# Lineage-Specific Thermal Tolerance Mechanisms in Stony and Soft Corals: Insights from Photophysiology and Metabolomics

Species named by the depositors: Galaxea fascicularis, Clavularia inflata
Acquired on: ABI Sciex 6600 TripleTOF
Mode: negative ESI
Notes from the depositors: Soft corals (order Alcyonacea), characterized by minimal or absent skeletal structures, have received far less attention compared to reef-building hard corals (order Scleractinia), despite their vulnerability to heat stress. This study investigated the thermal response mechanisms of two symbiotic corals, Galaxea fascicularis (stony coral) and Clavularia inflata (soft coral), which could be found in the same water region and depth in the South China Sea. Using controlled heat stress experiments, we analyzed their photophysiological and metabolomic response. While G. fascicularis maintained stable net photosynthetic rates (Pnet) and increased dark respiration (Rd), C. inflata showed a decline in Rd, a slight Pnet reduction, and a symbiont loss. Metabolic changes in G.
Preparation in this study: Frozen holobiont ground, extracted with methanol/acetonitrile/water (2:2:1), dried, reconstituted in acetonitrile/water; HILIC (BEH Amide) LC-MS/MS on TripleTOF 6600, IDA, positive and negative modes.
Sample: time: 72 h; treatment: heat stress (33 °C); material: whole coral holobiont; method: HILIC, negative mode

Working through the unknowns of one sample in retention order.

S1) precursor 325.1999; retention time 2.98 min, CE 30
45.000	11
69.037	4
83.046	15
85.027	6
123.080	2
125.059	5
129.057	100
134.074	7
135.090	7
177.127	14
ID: Ion formula C18H29O5-; adduct and structure open. This scan alone may not settle the call. (p = 0.97).
Peaks:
  129.057 C6H9O3-
  177.127 C12H17O-

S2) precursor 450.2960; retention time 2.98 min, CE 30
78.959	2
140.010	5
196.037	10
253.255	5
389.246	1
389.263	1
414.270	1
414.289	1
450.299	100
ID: Likely formula C22H46NO6P ([M-H]-, ion C22H45NO6P-). Likely class: Glycerophospholipids. (p = 0.99).
Peaks:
  78.959 O3P-
  196.037 C5H11NO5P-
  253.255 C17H33O-
  389.246 C20H38O5P- (loss of C2H7NO)
  450.299 precursor

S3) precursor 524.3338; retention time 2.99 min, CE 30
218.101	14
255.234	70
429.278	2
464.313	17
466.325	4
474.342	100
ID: Ion formula C25H51NO8P-; adduct and structure open. This ion alone may not settle the call.

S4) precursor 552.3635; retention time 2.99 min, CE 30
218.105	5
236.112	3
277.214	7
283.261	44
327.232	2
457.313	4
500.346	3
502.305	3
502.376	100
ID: Tentatively LDGCC 18:0, CCCCCCCCCCCCCCCCCC(=O)OCC(O)COC(OCC[N+](C)(C)C)C(=O)[O-] or a related isomer (C28H55NO7, [M+Cl]-). (p = 0.57).
Peaks:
  502.376 C27H52NO7- (loss of CH3Cl)
Chance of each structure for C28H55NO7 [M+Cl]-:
  LDGCC 18:0, CCCCCCCCCCCCCCCCCC(=O)OCC(O)COC(OCC[N+](C)(C)C)C(=O)[O-] (0.57)
  none of these (0.43)

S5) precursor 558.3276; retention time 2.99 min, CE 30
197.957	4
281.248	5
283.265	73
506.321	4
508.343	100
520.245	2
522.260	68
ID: Tentative composition C26H54ClNO7P-.

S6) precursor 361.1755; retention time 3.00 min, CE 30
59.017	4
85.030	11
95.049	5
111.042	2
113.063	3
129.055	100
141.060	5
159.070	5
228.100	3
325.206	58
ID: Tentative composition C19H25N2O5-. (p = 0.73).
Peaks:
  85.030 C4H5O2-
  95.049 C6H7O-
  129.055 C6H9O3-

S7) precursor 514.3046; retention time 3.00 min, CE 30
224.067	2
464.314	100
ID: Likely formula C24H50NO6P ([M+Cl]-, ion C24H50ClNO6P-). (p = 0.71)

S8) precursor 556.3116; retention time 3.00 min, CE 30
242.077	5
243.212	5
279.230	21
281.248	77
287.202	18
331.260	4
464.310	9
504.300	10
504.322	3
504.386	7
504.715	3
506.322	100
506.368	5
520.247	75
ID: Likely the lipid LPC 18:1 (C26H52NO7P, [M+Cl]-). This scan alone may not settle the call. (p = 0.76).
Peaks:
  243.212 C18H27-
  281.248 C18H33O2-
  287.202 C19H27O2-
  464.310 C24H48ClNO3P- (loss of C2H4O4)

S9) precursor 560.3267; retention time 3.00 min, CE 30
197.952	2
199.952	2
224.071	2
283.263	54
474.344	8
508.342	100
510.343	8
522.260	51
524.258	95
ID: Tentative composition C26H54ClNO7P-. What was isolated is the M+2 isotope of that ion. The spectrum may be mixed.

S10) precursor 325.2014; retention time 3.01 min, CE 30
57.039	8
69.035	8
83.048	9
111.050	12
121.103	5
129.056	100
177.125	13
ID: Tentative composition C18H29O5-. (p = 0.59).
Peaks:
  69.035 C4H5O-
  121.103 C9H13-
  129.056 C6H9O3-

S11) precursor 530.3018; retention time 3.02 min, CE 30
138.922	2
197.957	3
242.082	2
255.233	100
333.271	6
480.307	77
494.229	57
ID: Likely the lipid LPC 16:0 (C24H50NO7P, [M+Cl]-). (p = 0.80).
Peaks:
  255.233 C16H31O2-

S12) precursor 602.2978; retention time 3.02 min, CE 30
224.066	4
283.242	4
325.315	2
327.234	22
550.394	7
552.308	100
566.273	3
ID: A weak lead: LPC 22:6, C30H50NO7P, [M+Cl]-. (p = 0.55).
Peaks:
  283.242 C21H31-
  327.234 C22H31O2-

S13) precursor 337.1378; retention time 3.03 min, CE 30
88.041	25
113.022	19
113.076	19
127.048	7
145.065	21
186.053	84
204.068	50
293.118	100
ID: Likely formula C16H22N2O6 ([M-H]-, ion C16H21N2O6-). Likely class: Carboxylic acids and derivatives. (p = 0.96).
Peaks:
  88.041 C3H6NO2-
  145.065 C10H9O-
  186.053 C8H10O5-•
  204.068 C14H8N2-•
Chance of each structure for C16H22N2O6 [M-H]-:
  CC(NC(=O)C(NC(=O)C(O)Cc1ccccc1)C(C)O)C(=O)O (in silico) (0.19)
  none of these (0.81)

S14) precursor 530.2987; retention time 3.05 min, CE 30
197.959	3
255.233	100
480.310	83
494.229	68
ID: Likely the lipid LPC 16:0 (C24H50NO7P, [M+Cl]-).

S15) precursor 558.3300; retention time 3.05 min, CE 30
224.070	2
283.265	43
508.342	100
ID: Ion formula C26H54ClNO7P-; adduct and structure open.
